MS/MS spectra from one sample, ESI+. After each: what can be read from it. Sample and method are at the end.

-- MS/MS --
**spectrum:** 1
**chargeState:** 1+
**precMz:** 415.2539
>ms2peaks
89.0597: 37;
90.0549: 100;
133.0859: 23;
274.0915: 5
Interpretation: The ion is C18H39O10+. This scan alone may not settle the call. Much of the strong signal is not assigned to this ion. RT = 0.2 min

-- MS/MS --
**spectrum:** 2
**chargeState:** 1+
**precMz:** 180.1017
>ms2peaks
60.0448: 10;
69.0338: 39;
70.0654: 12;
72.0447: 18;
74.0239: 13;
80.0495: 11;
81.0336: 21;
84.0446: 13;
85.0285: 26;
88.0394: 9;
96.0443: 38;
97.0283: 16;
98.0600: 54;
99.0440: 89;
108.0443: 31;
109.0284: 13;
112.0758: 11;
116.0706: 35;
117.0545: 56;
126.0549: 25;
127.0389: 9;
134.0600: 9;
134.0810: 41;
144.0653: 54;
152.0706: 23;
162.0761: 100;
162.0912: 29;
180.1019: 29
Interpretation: C10H14NO2+; most likely C10H13NO2 as [M+H]+. No structure assigned. RT = 0.2 min.
Ranked candidates for C10H13NO2 [M+H]+: phenacetin, CCOc1ccc(NC(C)=O)cc1 0.17; not listed 0.83
Peak assignments: 180.1019: precursor; 162.0912: C10H12NO+ (H2O lost); 152.0706: C8H10NO2+ (C2H4 lost); 134.0600: C8H8NO+ (C2H6O lost); 126.0549: C6H8NO2+ (C4H6 lost); 116.0706: C5H10NO2+ (C5H4 lost); 112.0758: C6H10NO+ (C4H4O lost); 109.0284: C6H5O2+ (C4H9N lost); 108.0443: C6H6NO+ (C4H8O lost); 99.0440: C5H7O2+ (C5H7N lost); 98.0600: C5H8NO+ (C5H6O lost); 97.0283: C5H5O2+ (C5H9N lost); 96.0443: C5H6NO+ (C5H8O lost); 88.0394: C3H6NO2+ (C7H8 lost); 85.0285: C4H5O2+ (C6H9N lost); 84.0446: C4H6NO+ (C6H8O lost); 81.0336: C5H5O+ (C5H9NO lost); 80.0495: C5H6N+ (C5H8O2 lost); 74.0239: C2H4NO2+ (C8H10 lost); 72.0447: C3H6NO+ (C7H8O lost); 70.0654: C4H8N+ (C6H6O2 lost); 69.0338: C4H5O+ (C6H9NO lost); 60.0448: C2H6NO+ (C8H8O lost)

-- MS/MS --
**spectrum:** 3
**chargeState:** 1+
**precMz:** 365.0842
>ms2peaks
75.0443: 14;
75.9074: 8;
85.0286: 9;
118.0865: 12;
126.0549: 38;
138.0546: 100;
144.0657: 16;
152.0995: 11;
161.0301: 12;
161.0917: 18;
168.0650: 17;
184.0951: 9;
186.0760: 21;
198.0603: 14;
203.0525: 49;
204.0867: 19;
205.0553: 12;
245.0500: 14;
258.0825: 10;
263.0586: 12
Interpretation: By mass alone: 161.0917 C6H13N2O3+, 144.0657 C6H10NO3+, 138.0546 C7H8NO2+, 126.0549 C6H8NO2+, 118.0865 C5H12NO2+, 85.0286 C4H5O2+, 75.0443 C3H7O2+. Formula: undetermined. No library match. RT = 0.3 min

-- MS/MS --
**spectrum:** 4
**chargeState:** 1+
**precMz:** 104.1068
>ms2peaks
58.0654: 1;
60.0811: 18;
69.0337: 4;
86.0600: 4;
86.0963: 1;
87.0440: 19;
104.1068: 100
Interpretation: The ion is C5H14NO+. RT = 0.3 min

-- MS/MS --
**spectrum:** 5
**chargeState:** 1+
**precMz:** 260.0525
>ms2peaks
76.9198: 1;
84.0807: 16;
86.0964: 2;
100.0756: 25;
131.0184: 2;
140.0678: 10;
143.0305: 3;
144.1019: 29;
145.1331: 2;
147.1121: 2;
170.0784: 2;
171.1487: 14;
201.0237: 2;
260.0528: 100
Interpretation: Likely inorganic or metal-containing ion. This scan alone may not settle the call. RT = 0.3 min

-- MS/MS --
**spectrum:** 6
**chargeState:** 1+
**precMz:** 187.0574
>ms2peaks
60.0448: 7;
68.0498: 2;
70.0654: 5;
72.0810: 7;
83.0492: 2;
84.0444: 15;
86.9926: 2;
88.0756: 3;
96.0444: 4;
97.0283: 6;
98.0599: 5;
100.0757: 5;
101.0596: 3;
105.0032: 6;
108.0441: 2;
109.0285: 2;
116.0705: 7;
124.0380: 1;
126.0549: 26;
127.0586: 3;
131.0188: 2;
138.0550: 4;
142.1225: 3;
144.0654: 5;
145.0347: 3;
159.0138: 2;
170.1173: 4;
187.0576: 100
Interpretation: By mass alone: 108.0441 C6H6NO+, 101.0596 C5H9O2+, 96.0444 C5H6NO+, 84.0444 C4H6NO+, 68.0498 C4H6N+. Commonly read as 84.0444 (glutamate or glutamine fragment), though other structures fit. Formula: undetermined. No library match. RT = 0.3 min

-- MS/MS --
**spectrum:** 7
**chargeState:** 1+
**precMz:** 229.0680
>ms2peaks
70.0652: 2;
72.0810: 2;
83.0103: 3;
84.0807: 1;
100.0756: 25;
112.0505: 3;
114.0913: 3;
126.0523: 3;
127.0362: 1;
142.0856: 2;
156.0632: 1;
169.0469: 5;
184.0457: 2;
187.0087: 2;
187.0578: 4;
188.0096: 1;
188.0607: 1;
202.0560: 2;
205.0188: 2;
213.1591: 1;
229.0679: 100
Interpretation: C8H14NaO6+; most likely C8H14O6 as [M+Na]+. No structure assigned. RT = 0.3 min

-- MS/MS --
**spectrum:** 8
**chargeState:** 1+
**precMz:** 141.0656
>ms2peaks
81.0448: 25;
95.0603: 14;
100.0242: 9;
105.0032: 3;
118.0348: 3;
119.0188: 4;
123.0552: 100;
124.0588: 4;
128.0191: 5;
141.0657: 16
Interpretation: Tentatively imidazole propionate, O=C(O)CCc1c[nH]cn1 (C6H8N2O2, [M+H]+). RT = 0.3 min.
Ranked candidates for C6H8N2O2 [M+H]+: imidazole propionate, O=C(O)CCc1c[nH]cn1 0.52; 2-(1,2-dihydropyrazin-2-yl)acetic acid, O=C(O)CC1C=NC=CN1 0.05; not listed 0.43
Peak assignments: 141.0657: precursor; 123.0552: C6H7N2O+ (H2O lost); 95.0603: C5H7N2+ (CH2O2 lost); 81.0448: C4H5N2+ (C2H4O2 lost)

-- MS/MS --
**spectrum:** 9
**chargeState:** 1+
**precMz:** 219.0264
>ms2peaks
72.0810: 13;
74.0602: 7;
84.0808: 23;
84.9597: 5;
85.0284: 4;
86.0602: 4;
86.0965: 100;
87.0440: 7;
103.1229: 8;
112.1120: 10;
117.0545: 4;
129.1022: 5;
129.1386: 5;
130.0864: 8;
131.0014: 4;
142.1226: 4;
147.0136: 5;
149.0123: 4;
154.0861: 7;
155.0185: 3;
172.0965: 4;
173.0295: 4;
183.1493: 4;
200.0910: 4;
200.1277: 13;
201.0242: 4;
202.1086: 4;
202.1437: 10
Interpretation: By mass alone: 74.0602 C3H8NO+. Formula: undetermined. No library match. RT = 0.3 min

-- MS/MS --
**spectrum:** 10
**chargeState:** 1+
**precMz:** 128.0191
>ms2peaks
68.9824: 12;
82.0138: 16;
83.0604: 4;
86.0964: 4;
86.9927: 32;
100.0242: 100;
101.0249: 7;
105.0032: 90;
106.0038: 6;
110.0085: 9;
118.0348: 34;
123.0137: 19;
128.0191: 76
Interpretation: Reads as magnesium adduct ion (MgC3H6NO3+). RT = 0.3 min

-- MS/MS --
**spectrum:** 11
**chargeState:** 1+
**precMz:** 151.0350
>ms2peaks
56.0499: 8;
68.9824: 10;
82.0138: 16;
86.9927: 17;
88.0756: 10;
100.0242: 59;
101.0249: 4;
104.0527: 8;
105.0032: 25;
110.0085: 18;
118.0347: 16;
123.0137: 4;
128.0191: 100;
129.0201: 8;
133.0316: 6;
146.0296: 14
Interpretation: Reads as magnesium adduct ion (MgC5H7N2O2+). RT = 0.3 min

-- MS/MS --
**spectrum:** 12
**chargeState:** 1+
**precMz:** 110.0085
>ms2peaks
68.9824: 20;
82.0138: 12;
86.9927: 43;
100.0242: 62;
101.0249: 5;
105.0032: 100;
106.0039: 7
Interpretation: Reads as magnesium adduct ion (MgC3H4NO2+). RT = 0.3 min

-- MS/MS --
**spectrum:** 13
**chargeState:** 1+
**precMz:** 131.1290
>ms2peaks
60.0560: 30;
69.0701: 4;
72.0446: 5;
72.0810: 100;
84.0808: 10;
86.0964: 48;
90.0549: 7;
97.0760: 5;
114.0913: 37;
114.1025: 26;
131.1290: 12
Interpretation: [M+H]+ of C5H14N4, probably Agmatine, N=C(N)NCCCCN. RT = 0.3 min.
Ranked candidates for C5H14N4 [M+H]+: Agmatine, N=C(N)NCCCCN 0.89; not listed 0.11
Peak assignments: 131.1290: precursor; 114.1025: C5H12N3+ (NH3 lost); 72.0810: C4H10N+ (CH5N3 lost)

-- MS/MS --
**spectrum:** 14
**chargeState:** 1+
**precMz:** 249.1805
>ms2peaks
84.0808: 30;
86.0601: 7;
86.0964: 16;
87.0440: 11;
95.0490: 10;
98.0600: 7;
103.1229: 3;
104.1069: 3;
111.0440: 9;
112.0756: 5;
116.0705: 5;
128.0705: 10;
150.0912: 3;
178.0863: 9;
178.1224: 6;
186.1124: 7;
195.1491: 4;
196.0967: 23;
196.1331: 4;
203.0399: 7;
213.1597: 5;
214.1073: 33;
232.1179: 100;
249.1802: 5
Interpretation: By mass alone: 87.0440 C4H7O2+, 86.0964 C5H12N+, 86.0601 C4H8NO+, 84.0808 C5H10N+. Commonly read as 86.0964 (leucine or isoleucine immonium), 84.0808 (lysine or pipecolate immonium), though other structures fit. Formula: undetermined. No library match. RT = 0.3 min

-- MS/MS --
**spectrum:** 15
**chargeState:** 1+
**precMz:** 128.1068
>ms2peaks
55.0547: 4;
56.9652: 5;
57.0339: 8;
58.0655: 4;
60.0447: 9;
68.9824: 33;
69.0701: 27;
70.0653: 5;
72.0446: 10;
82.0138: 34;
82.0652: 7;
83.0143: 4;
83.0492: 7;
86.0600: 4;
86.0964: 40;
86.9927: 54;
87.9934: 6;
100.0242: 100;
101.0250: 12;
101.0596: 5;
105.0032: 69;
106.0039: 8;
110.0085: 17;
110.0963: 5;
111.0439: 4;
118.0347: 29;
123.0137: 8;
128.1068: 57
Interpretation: Best ion formula, uncertain: C7H14NO+. May be an in-source fragment. Much of the strong signal is not assigned to this ion. RT = 0.3 min

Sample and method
Organism or sample type: Homo sapiens
Acquired on: Q Exactive
Study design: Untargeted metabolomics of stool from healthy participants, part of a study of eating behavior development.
Sample: extract: ethanol-water (9:1); clinical group: healthy; material: stool; method: C18 RP-UHPLC, Q Exactive, positive mode
Data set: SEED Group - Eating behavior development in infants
